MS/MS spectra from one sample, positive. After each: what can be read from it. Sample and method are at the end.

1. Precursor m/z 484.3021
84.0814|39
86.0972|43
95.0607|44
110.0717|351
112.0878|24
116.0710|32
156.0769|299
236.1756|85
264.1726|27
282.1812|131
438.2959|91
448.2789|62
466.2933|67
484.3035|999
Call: Ion formula probably C24H42N3O7+. tR 264 s.
Fragment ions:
- 84.0814 = C5H10N+
- 86.0972 = C5H12N+
- 95.0607 = C5H7N2+
- 110.0717 = C5H8N3+
- 112.0878 = C5H10N3+
- 116.0710 = C5H10NO2+
- 156.0769 = C6H10N3O2+
- 236.1756 = C13H22N3O+
- 282.1812 = C14H24N3O3+
- 438.2959 = C23H40N3O5+
- 466.2933 = C24H40N3O6+
- 484.3035 = C24H42N3O7+ (precursor)

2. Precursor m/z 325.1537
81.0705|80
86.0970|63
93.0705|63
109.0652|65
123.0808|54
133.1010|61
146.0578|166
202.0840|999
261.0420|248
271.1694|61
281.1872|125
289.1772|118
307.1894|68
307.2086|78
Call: Ion formula probably C17H22N2NaO3+. Another ion of the same compound would help confirm this. tR 276 s.
Fragment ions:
- 81.0705 = C6H9+
- 86.0970 = C5H12N+
- 93.0705 = C7H9+
- 109.0652 = C7H9O+
- 123.0808 = C8H11O+
- 133.1010 = C10H13+
- 146.0578 = C7H9NNaO+
- 202.0840 = C10H13NNaO2+

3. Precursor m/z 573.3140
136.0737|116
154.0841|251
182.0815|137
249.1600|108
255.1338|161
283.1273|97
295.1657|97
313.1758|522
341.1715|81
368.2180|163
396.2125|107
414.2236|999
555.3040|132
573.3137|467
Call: Tentative formulas, best first: C26H45N4O10+ (90% of fragment height). Mass differences fit H2O to 555.3040. tR 279 s.

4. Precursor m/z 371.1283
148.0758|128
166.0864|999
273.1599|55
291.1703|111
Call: Tentative formulas, best first: C16H23N2O6S+ (100% of fragment height). tR 263 s.

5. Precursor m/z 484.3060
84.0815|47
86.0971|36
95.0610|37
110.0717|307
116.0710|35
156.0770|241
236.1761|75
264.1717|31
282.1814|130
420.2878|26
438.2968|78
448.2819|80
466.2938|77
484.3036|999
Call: Small ions: 156.0770 C6H10N3O2+, 116.0710 C5H10NO2+, 95.0610 C5H7N2+, 86.0971 C5H12N+, 84.0815 C5H10N+. Possible markers: 84.0815 (lysine or pipecolate immonium). tR 267 s.

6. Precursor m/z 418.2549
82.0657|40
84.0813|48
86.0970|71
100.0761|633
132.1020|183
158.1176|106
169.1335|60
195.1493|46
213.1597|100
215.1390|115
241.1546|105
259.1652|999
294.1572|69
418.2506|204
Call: Ion formula probably C19H36N3O7+. tR 274 s.
Fragment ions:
- 82.0657 = C5H8N+
- 84.0813 = C5H10N+
- 86.0970 = C5H12N+
- 100.0761 = C5H10NO+
- 132.1020 = C6H14NO2+
- 158.1176 = C8H16NO2+
- 169.1335 = C9H17N2O+
- 195.1493 = C11H19N2O+
- 213.1597 = C11H21N2O2+
- 215.1390 = C10H19N2O3+
- 241.1546 = C12H21N2O3+
- 259.1652 = C12H23N2O4+
- 418.2506 = C19H36N3O7+ (precursor)

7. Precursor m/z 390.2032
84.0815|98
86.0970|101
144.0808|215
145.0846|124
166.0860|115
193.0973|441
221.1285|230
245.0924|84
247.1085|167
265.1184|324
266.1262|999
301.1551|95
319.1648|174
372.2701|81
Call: Tentative formulas, best first: C20H28N3O5+ (90% of fragment height). Small ions: 144.0808 C10H10N+, 86.0970 C5H12N+, 84.0815 C5H10N+. tR 266 s.

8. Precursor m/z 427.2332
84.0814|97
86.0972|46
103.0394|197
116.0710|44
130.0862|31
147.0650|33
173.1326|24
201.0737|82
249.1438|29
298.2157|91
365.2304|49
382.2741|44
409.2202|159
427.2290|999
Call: Small ions: 173.1326 C13H17+, 116.0710 C5H10NO2+, 103.0394 C4H7O3+, 86.0972 C5H12N+, 84.0814 C5H10N+. Possible markers: 86.0972 (leucine or isoleucine immonium), 84.0814 (lysine or pipecolate immonium). tR 273 s.

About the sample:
Organism or sample type: Mus musculus
Mass spectrometer: Q Exactive
Preparation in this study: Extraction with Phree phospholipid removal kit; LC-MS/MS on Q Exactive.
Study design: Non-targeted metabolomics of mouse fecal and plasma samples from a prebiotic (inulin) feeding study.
This injection: material: feces; extract: Phree phospholipid removal kit; treatment: inulin prebiotic
Dataset: Plasma and Fecal Samples
